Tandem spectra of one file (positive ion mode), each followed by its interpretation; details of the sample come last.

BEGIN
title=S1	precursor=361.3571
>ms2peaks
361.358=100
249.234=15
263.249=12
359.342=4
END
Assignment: Tentative composition C24H45N2+. This scan alone may not settle the call. tR 21.0 min.

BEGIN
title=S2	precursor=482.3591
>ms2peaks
104.107=100 "C5H14NO+"
482.360=74 "precursor"
184.073=43 "C5H15NO4P+"
125.000=25 "C2H6O4P+"
339.290=23
86.096=21 "C5H12N+"
341.303=9 "C21H41O3+ (C3H12NO3P lost)"
308.295=6
480.307=4
END
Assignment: Probably LPC O-16:0, C24H52NO6P, as [M+H]+. (p = 0.73). tR 13.5 min.

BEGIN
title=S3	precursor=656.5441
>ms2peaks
656.545=100 "precursor"
236.149=98 "C10H22NO5+"
446.347=93 "C24H48NO6+"
85.028=61 "C4H5O2+"
654.565=43
144.080=31 "C10H10N+"
104.106=22 "C5H14NO+"
428.337=21 "C24H46NO5+"
512.518=11 "C36H66N+ (C2H8O7 lost)"
132.101=8 "C6H14NO2+"
162.112=5 "C7H16NO3+"
END
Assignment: Tentative composition C38H74NO7+. tR 21.8 min.

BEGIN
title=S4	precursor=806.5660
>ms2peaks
184.073=100 "C5H15NO4P+"
806.567=21 "precursor"
END
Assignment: Likely formula C46H80NO8P ([M+H]+, ion C46H81NO8P+). (p = 0.88). tR 16.0 min.

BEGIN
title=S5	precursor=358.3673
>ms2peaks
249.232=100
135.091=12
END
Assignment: Tentative composition C22H48NO2+. This scan alone may not settle the call. Some main peaks are unassigned, so the spectrum may be mixed. tR 21.1 min.

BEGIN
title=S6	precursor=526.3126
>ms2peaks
341.305=100 "C21H41O3+ (C3H8NO6P lost)"
88.039=32 "C3H6NO2+"
98.984=26 "H4O4P+"
106.049=23 "C3H8NO3+"
421.271=21 "C21H42O6P+ (C3H7NO3 lost)"
155.010=16 "C3H8O5P+"
526.313=13 "precursor"
173.021=13 "C3H10O6P+"
354.301=12
508.302=11 "C24H47NO8P+ (H2O lost)"
236.149=11 "C10H22NO5+"
85.101=8 "C6H13+"
95.085=8 "C7H11+"
71.085=5 "C5H11+"
260.053=5 "C6H15NO8P+"
109.101=4 "C8H13+"
END
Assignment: Tentatively the lipid LPS 18:0 (C24H48NO9P, [M+H]+). (p = 0.68). tR 13.5 min.

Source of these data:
Organism or sample type: Orbicella faveolata
Instrument: impact II
Preparation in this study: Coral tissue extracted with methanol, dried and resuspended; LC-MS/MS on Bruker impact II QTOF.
Time: Fall
Health: healthy (SCTLD absent)
Material: coral tissue extract
Setting: Looe
Title: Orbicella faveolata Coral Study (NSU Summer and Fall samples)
